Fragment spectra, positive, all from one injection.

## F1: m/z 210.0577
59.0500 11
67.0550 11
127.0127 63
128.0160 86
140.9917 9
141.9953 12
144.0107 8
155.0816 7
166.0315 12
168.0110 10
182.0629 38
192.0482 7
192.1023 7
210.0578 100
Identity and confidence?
Reads as iron adduct ion (FeC9H16NO+). Confidence 0.92. RT 2.3 min.

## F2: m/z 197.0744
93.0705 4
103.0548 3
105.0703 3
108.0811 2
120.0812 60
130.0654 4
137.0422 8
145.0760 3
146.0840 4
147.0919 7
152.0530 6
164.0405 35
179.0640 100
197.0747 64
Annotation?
Neutral losses: H2O to 179.0640. Tentative formulas, best first: C9H13N2OS+ (score 0.70, explains 97%). Top candidate: [M+H]+ of C9H12N2OS. Assuming C9H13N2OS+: fragments: 179.0640 C9H11N2S+, 152.0530 C8H10NS+, 147.0919 C9H11N2+, 137.0422 C8H9S+, 120.0812 C8H10N+. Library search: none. RT 2.3 min.

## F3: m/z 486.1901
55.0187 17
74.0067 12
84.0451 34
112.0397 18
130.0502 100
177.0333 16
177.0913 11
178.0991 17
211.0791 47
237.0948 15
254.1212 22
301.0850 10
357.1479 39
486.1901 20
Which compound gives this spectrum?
Ion formula probably C21H32N3O8S+. Confidence 0.55. RT 2.4 min.
Fragment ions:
  55.0187 C3H3O+
  74.0067 C2H4NS+
  84.0451 C4H6NO+
  112.0397 C5H6NO2+
  130.0502 C5H8NO3+
  177.0913 C11H13O2+
  178.0991 C9H12N3O+
  211.0791 C11H15O2S+
  237.0948 C13H17O2S+
  254.1212 C13H20NO2S+
  357.1479 C16H25N2O5S+
  486.1901 precursor

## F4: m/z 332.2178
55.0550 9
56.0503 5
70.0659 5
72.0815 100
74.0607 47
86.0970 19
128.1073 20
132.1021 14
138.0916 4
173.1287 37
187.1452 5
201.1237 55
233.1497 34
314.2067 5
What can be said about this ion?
Likely formula C15H29N3O5 ([M+H]+, ion C15H30N3O5+). Confidence 0.97. RT 2.2 min.
Fragment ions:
  55.0550 C4H7+
  56.0503 C3H6N+
  70.0659 C4H8N+
  72.0815 C4H10N+
  74.0607 C3H8NO+
  86.0970 C5H12N+
  128.1073 C7H14NO+
  132.1021 C6H14NO2+
  173.1287 C8H17N2O2+
  187.1452 C9H19N2O2+
  201.1237 C9H17N2O3+
  233.1497 C10H21N2O4+ (C5H9NO lost)
Structure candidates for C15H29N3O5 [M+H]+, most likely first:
  Leu-Thr-Val, CC(C)CC(N)C(=O)NC(C(=O)NC(C(=O)O)C(C)C)C(C)O, p=7%
  Val-Thr-Leu, CC(C)CC(NC(=O)C(NC(=O)C(N)C(C)C)C(C)O)C(=O)O, p=7%
  none of these, p=86%

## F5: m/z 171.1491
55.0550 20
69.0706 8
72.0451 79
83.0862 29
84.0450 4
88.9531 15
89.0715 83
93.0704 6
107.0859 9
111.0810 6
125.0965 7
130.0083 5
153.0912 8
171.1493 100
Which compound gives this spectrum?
Likely formula C9H18N2O ([M+H]+, ion C9H19N2O+). Confidence 0.90. RT 2.4 min.
Fragment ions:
  55.0550 C4H7+
  69.0706 C5H9+
  72.0451 C3H6NO+ (C6H13N lost)
  83.0862 C6H11+ (C3H8N2O lost)
  84.0450 C4H6NO+ (C5H13N lost)
  89.0715 C3H9N2O+ (C6H10 lost)
  93.0704 C7H9+ (C2H10N2O lost)
  107.0859 C8H11+ (CH8N2O lost)
  111.0810 C7H11O+ (C2H8N2 lost)
  125.0965 C8H13O+ (CH6N2 lost)
  171.1493 precursor
Structure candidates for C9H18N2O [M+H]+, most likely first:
  3-Cyclohexyl-1,1-dimethylurea, CN(C)C(=O)NC1CCCCC1, p=39%
  none of these, p=61%

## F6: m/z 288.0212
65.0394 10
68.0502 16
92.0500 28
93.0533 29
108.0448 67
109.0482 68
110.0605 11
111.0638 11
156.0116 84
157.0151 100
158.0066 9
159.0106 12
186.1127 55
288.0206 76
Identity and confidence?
The ion is C10H11ClN3O3S+. Confidence 0.92. RT 2.4 min.
Fragment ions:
  65.0394 C5H5+
  68.0502 C4H6N+
  92.0500 C6H6N+
  108.0448 C6H6NO+
  110.0605 C6H8NO+
  156.0116 C6H6NO2S+
  159.0106 C4H5N3O2S+•
  288.0206 precursor

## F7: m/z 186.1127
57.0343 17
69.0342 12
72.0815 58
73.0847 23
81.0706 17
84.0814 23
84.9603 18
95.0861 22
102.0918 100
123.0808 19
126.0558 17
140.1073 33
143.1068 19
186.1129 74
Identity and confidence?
Ion formula probably C9H16NO3+. Confidence 0.88. RT 2.3 min.
Fragment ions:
  57.0343 C3H5O+
  69.0342 C4H5O+
  72.0815 C4H10N+
  81.0706 C6H9+
  84.0814 C5H10N+
  95.0861 C7H11+ (C2H5NO3 lost)
  102.0918 C5H12NO+ (C4H4O2 lost)
  123.0808 C8H11O+ (CH5NO2 lost)
  126.0558 C6H8NO2+ (C3H8O lost)
  140.1073 C8H14NO+ (CH2O2 lost)
  143.1068 C8H15O2+ (HNCO lost)
  186.1129 precursor

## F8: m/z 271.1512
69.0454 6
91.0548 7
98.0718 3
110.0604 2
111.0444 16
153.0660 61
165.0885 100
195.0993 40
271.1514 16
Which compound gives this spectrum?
Fragments with one fitting formula: 91.0548 C7H7+, 69.0454 C3H5N2+. Tentative formulas, best first: C10H19N6O3+ (score 0.25, explains 97%). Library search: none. RT 2.3 min.

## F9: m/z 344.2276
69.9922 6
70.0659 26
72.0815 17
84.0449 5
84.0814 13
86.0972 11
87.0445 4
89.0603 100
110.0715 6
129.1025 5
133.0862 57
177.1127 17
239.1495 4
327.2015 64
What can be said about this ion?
The ion is C14H34NO8+. A better scan would help confirm this. Confidence 0.97. RT 2.1 min.
Fragment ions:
  87.0445 C4H7O2+
  89.0603 C4H9O2+
  133.0862 C6H13O3+
  177.1127 C8H17O4+
  239.1495 C10H23O6+
  327.2015 C14H31O8+ (NH3 lost)

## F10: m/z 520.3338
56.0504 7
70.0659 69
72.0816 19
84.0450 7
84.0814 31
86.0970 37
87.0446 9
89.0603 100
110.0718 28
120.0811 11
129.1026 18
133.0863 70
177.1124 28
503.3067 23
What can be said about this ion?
Ion formula probably C22H50NO12+. A better scan would help confirm this. Confidence 0.66. RT 2.3 min.
Fragment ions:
  87.0446 C4H7O2+
  89.0603 C4H9O2+
  133.0863 C6H13O3+
  177.1124 C8H17O4+
  503.3067 C22H47O12+ (NH3 lost)

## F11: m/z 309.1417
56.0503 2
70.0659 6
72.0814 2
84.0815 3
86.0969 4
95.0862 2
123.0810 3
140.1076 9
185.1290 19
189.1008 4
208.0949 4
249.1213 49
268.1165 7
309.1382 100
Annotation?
Neutral losses: C2H4O2 to 249.1213. Fragments with one fitting formula: 140.1076 C8H14NO+, 123.0810 C8H11O+, 86.0969 C5H12N+, 84.0815 C5H10N+, 70.0659 C4H8N+. No formula scored well. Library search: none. RT 2.3 min.

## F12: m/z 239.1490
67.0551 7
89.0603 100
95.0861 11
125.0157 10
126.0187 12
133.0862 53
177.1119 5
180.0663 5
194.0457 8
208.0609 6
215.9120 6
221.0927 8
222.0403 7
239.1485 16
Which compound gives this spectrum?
Ion formula probably C10H23O6+. Confidence 0.52. RT 2.1 min.
Fragment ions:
  67.0551 C5H7+
  89.0603 C4H9O2+
  95.0861 C7H11+
  133.0862 C6H13O3+
  177.1119 C8H17O4+ (C2H6O2 lost)
  239.1485 precursor
Structure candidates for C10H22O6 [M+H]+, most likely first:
  pentaethylene glycol, OCCOCCOCCOCCOCCO, p=37%
  none of these, p=63%

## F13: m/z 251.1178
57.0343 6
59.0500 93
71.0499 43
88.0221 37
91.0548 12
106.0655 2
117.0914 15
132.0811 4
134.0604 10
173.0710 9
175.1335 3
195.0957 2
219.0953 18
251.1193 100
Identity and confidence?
Likely formula C16H14N2O ([M+H]+, ion C16H15N2O+). A better scan would help confirm this. Confidence 0.79. RT 2.4 min.
Fragment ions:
  57.0343 C3H5O+
  59.0500 C3H7O+
  71.0499 C4H7O+
  91.0548 C7H7+
  134.0604 C8H8NO+
  173.0710 C10H9N2O+ (C6H6 lost)
  251.1193 precursor
Structure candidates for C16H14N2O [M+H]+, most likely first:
  4-(2-benzyl-1H-imidazol-5-yl)phenol, Oc1ccc(-c2cnc(Cc3ccccc3)[nH]2)cc1, p=13%
  3-(2-benzyl-1H-imidazol-5-yl)phenol, Oc1cccc(-c2cnc(Cc3ccccc3)[nH]2)c1, p=6%
  Oc1ccccc1-c1cnc(Cc2ccccc2)[nH]1 (in silico), p=3%
  none of these, p=78%

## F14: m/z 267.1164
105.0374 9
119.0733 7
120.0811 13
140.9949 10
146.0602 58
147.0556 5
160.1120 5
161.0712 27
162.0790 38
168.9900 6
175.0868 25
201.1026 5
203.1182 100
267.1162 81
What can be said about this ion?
Ion formula probably C13H19N2O2S+. A better scan would help confirm this. Confidence 0.56. RT 2.2 min.
Fragment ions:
  105.0374 C4H9OS+
  120.0811 C8H10N+
  146.0602 C9H8NO+
  147.0556 C8H7N2O+
  160.1120 C11H14N+
  161.0712 C9H9N2O+
  162.0790 C9H10N2O+•
  175.0868 C10H11N2O+ (C3H8OS lost)
  201.1026 C12H13N2O+ (CH6OS lost)
  203.1182 C12H15N2O+ (CH4OS lost)
  267.1162 precursor

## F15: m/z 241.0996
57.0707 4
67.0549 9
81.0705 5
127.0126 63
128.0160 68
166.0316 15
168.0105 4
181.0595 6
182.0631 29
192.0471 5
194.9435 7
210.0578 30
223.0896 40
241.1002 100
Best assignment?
Reads as iron adduct ion (FeC10H21N2O+). Confidence 0.90. RT 2.3 min.

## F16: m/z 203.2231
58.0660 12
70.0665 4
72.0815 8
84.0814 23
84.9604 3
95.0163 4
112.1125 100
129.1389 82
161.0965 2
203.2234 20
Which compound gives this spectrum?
The ion is C10H27N4+. Likely class: Organonitrogen compounds. Confidence 1.00. RT 2.1 min.
Fragment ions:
  58.0660 C3H8N+
  72.0815 C4H10N+
  84.0814 C5H10N+
  129.1389 C7H17N2+ (C3H10N2 lost)
  203.2234 precursor

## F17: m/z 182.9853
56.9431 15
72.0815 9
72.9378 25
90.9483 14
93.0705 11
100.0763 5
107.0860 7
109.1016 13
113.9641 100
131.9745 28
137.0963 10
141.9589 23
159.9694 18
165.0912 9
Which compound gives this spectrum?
Likely inorganic or metal-containing ion. Confidence 0.80. RT 2.3 min.

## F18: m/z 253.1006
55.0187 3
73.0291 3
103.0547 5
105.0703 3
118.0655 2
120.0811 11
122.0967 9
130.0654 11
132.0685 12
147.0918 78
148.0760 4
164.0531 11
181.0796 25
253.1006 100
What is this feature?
Likely formula C12H16N2O2S ([M+H]+, ion C12H17N2O2S+). Confidence 0.89. RT 2.2 min.
Fragment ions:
  73.0291 C3H5O2+
  103.0547 C8H7+
  120.0811 C8H10N+
  122.0967 C8H12N+
  130.0654 C9H8N+
  132.0685 C8H8N2+•
  147.0918 C9H11N2+
  148.0760 C9H10NO+
  164.0531 C9H10NS+ (C3H7NO2 lost)
  181.0796 C9H13N2S+ (C3H4O2 lost)
  253.1006 precursor
Structure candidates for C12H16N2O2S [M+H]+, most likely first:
  Cc1cccc(C)c1N=C(N)SCCC(=O)O (in silico), p=17%
  none of these, p=83%

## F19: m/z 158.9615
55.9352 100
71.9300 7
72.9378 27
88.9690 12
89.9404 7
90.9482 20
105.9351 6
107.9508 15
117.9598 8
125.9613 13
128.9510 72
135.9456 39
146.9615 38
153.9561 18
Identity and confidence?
Likely inorganic or metal-containing ion. Confidence 0.80. RT 2.1 min.

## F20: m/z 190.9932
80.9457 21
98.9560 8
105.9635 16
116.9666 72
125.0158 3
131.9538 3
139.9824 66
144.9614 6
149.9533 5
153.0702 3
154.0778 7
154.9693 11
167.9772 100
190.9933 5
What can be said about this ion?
Likely inorganic or metal-containing ion. Confidence 0.80. RT 2.2 min.

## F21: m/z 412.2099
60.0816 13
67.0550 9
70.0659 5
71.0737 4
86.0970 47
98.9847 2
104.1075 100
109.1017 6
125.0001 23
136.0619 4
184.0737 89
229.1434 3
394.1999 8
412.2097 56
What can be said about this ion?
Tentatively the lipid LPC 9:1;O (C17H34NO8P, [M+H]+). Confidence 0.76. RT 2.3 min.
Fragment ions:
  60.0816 C3H10N+
  67.0550 C5H7+
  70.0659 C4H8N+
  86.0970 C5H12N+
  104.1075 C5H14NO+
  109.1017 C8H13+
  125.0001 C2H6O4P+
  184.0737 C5H15NO4P+
  394.1999 C17H33NO7P+ (H2O lost)
  412.2097 precursor

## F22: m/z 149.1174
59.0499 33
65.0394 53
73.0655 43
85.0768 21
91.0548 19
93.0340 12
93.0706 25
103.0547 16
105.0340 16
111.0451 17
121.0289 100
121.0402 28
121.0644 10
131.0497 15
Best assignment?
The ion is C7H17O3+. A better scan would help confirm this. RT 2.1 min.

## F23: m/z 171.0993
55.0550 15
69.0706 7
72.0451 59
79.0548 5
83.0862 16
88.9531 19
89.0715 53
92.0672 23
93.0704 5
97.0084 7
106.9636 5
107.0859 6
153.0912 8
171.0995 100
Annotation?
Ion formula probably C7H16NaO3+. Another ion of the same compound would help confirm this. RT 2.2 min.

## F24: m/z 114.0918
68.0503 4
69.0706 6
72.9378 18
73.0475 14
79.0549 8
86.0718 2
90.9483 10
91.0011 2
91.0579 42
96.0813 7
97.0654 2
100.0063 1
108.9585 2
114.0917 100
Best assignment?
Likely formula C6H11NO ([M+H]+, ion C6H12NO+). RT 2.3 min.

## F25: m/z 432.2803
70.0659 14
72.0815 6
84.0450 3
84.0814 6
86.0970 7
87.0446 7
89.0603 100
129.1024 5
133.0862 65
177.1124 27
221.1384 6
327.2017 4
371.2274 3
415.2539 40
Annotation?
[M+NH4]+ of C18H38O10, probably Nonaethylene glycol, OCCOCCOCCOCCOCCOCCOCCOCCOCCO. Confidence 0.86. RT 2.2 min.
Fragment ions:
  87.0446 C4H7O2+
  89.0603 C4H9O2+
  133.0862 C6H13O3+
  177.1124 C8H17O4+
  221.1384 C10H21O5+
  415.2539 C18H39O10+ (NH3 lost)
Structure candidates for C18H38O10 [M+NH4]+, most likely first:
  Nonaethylene glycol, OCCOCCOCCOCCOCCOCCOCCOCCOCCO, p=86%
  none of these, p=14%

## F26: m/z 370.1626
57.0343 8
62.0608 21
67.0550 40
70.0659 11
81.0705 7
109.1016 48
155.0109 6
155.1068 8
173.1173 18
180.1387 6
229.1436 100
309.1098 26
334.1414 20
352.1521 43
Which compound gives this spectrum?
Tentatively the lipid LPE 9:1;O (C14H28NO8P, [M+H]+). Confidence 0.94. RT 2.3 min.
Fragment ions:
  57.0343 C3H5O+
  62.0608 C2H8NO+
  67.0550 C5H7+
  70.0659 C4H8N+
  81.0705 C6H9+
  109.1016 C8H13+
  155.0109 C3H8O5P+
  155.1068 C9H15O2+
  173.1173 C9H17O3+
  180.1387 C11H18NO+
  229.1436 C12H21O4+
  309.1098 C12H22O7P+ (C2H7NO lost)
  334.1414 C14H25NO6P+ (2 H2O lost)
  352.1521 C14H27NO7P+ (H2O lost)

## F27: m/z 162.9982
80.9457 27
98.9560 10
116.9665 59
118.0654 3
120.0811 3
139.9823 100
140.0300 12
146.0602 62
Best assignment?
Likely inorganic or metal-containing ion. A better scan would help confirm this. Confidence 0.77. RT 2.1 min.

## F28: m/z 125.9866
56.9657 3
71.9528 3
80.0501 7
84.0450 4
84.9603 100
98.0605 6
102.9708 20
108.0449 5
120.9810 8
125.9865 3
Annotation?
Reads as calcium adduct ion (CaC3H4NO2+). Confidence 0.65. RT 2.3 min.

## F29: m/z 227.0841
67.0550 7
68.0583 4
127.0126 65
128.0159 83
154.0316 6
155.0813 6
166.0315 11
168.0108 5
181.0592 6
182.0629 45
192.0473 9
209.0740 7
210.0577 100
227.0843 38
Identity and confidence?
Reads as iron adduct ion (FeC9H19N2O+). Confidence 0.84. RT 2.2 min.

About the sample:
Sample origin: Mus musculus
Mass spectrometer: Q Exactive Plus
Extract: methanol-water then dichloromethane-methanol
Material: lung tissue
Treatment: uninfected control
Method: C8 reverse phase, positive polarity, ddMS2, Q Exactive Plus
Health: healthy
Latitude and longitude as deposited: 35.19 N, 97.44 W
Data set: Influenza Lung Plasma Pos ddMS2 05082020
